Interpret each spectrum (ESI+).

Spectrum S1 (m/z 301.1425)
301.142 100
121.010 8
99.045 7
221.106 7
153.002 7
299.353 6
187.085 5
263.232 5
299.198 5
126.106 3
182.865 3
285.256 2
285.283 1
Tentative composition C16H22NaO4+. A better scan would help confirm this. Retention time: 6.4 min.

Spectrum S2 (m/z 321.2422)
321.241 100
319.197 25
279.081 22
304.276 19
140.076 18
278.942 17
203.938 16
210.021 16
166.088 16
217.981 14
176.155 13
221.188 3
Tentative composition C18H34NaO3+. Another ion of the same compound would help confirm this. Retention time: 6.3 min.

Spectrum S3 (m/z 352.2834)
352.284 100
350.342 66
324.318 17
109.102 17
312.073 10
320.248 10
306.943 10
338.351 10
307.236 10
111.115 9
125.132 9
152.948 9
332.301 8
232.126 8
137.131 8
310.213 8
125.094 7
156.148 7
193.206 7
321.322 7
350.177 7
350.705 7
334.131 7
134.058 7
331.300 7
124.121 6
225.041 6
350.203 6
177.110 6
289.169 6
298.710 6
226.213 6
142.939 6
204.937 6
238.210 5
Tentative composition C19H39NNaO3+. Another ion of the same compound would help confirm this. Retention time: 6.4 min.

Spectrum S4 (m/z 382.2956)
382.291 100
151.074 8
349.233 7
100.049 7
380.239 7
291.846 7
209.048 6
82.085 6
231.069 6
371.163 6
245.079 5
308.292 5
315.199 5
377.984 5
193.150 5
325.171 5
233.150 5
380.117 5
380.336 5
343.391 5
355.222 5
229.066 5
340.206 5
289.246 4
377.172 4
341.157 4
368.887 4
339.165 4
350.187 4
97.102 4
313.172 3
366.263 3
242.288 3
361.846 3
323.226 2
Tentative composition C20H41NNaO4+. Another ion of the same compound would help confirm this. Retention time: 5.9 min.

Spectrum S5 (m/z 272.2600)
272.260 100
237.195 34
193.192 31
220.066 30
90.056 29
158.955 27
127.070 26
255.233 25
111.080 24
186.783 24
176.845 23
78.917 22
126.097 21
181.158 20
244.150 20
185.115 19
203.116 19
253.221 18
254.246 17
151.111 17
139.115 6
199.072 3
Ion formula C16H34NO2+; adduct and structure open. Some main peaks are unassigned, so the spectrum may be mixed. Retention time: 6.1 min.

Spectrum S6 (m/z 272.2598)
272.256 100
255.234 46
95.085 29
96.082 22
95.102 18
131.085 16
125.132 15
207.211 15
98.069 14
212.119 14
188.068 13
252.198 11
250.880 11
Tentative composition C16H34NO2+. Retention time: 6.1 min.

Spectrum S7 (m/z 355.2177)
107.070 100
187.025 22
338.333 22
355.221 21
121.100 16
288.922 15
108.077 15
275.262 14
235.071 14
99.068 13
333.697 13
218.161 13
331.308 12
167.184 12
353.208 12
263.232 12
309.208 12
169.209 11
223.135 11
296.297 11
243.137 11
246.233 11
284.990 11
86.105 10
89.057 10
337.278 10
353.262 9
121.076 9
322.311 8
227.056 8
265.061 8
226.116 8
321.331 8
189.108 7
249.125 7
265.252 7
[M+H]+ of C16H34O6S; probably 2-(2-dodecoxyethoxy)ethyl hydrogen sulfate, CCCCCCCCCCCCOCCOCCOS(=O)(=O)O or a near isomer. Some main peaks are unassigned, so the spectrum may be mixed. Retention time: 6.1 min.

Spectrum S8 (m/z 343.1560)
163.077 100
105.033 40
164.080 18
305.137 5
Tentative composition C20H23O5+. A better scan would help confirm this. Retention time: 6.2 min.

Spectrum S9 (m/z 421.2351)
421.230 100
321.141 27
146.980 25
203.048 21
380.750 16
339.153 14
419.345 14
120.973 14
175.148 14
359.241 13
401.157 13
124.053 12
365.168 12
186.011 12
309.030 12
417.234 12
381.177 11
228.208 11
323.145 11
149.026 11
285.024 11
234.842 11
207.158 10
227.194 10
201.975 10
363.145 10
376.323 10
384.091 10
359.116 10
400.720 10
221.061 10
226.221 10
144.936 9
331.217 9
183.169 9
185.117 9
Tentative composition C18H39NaO7P+. A better scan would help confirm this. Retention time: 6.3 min.

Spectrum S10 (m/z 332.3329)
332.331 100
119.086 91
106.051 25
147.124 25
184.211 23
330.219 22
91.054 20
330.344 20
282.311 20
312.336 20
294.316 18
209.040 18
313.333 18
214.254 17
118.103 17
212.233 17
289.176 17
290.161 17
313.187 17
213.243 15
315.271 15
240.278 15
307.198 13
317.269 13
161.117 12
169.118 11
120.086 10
Ion formula C23H42N+; adduct and structure open. A better scan would help confirm this. Some main peaks are unassigned, so the spectrum may be mixed. Retention time: 6.2 min.

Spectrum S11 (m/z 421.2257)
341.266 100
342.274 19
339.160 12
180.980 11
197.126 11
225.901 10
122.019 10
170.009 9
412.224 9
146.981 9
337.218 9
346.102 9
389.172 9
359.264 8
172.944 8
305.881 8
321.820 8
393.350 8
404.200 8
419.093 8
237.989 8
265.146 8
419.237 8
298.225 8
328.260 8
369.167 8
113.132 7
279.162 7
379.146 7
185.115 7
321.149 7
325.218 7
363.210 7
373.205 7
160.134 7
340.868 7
Tentative composition C18H38NaO7S+. A better scan would help confirm this. Retention time: 6.2 min.
Peaks:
341.266 C18H38NaO4+
325.218 C17H34NaO2S+
279.162 C13H27O4S+
265.146 C12H25O4S+
185.115 C8H18NaO3+
113.132 C8H17+
Ranked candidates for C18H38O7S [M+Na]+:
2-[2-(2-dodecoxyethoxy)ethoxy]ethyl hydrogen sulfate, CCCCCCCCCCCCOCCOCCOCCOS(=O)(=O)O, p=0.33
something else, p=0.67

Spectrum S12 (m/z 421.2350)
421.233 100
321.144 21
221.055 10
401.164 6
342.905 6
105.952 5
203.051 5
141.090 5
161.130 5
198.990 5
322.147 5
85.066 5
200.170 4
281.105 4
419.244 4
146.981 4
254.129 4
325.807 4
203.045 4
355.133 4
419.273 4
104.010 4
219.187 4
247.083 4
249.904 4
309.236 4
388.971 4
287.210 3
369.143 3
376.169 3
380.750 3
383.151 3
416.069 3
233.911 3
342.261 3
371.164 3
[M+Na]+ of C18H39O7P; best candidate, uncertain: Tri(butoxyethyl)phosphate, CCCCOCCOP(=O)(OCCOCCCC)OCCOCCCC. Retention time: 6.2 min.

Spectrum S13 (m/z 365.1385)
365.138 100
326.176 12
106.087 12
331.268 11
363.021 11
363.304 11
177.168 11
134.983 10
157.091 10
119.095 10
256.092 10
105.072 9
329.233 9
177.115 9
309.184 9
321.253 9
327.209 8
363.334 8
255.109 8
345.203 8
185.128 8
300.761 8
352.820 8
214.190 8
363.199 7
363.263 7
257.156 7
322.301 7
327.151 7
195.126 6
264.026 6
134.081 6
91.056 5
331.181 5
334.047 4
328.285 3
Tentative composition C20H22NaO5+. Another ion of the same compound would help confirm this. Retention time: 6.1 min.

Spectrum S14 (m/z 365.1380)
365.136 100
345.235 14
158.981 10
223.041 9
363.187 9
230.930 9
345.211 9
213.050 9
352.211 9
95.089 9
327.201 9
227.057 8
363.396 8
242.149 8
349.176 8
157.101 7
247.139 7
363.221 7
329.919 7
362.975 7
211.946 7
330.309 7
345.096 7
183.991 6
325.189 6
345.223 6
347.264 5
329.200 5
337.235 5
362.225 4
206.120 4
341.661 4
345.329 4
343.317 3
Tentative composition C20H22NaO5+. Another ion of the same compound would help confirm this. Retention time: 6.0 min.

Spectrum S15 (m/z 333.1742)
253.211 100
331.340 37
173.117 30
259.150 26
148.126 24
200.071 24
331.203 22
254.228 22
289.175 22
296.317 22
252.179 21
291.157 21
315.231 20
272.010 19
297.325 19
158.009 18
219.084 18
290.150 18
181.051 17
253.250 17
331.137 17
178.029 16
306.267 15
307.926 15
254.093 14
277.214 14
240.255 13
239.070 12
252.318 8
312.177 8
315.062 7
Tentative composition C14H30NaO5S+. A better scan would help confirm this. Some main peaks are unassigned, so the spectrum may be mixed. Retention time: 5.9 min.

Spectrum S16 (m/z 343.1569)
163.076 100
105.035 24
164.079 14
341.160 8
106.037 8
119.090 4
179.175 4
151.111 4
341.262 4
[M+H]+ of C20H22O5; best candidate, uncertain: Di(propylene glycol) dibenzoate, CC(COCC(C)OC(=O)c1ccccc1)OC(=O)c1ccccc1. A better scan would help confirm this. Retention time: 6.2 min.
Peaks:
163.076 C10H11O2+
151.111 C10H15O+
Ranked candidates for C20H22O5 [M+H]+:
Di(propylene glycol) dibenzoate, CC(COCC(C)OC(=O)c1ccccc1)OC(=O)c1ccccc1, p=0.52
2-(2-benzoyloxypropoxy)propyl benzoate, CC(COC(=O)c1ccccc1)OCC(C)OC(=O)c1ccccc1, p=0.19
3-(3-benzoyloxypropoxy)propyl benzoate, O=C(OCCCOCCCOC(=O)c1ccccc1)c1ccccc1, p=0.07
something else, p=0.22

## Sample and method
Organism or sample type: Homo sapiens
Acquired on: maXis
Method: C18 reverse phase, ESI positive, maXis
Material: hand skin swab
Clinical group: healthy
Extract: ethanol-water (1:1)
Dataset: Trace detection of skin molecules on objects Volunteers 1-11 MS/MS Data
Keywords: proteomics
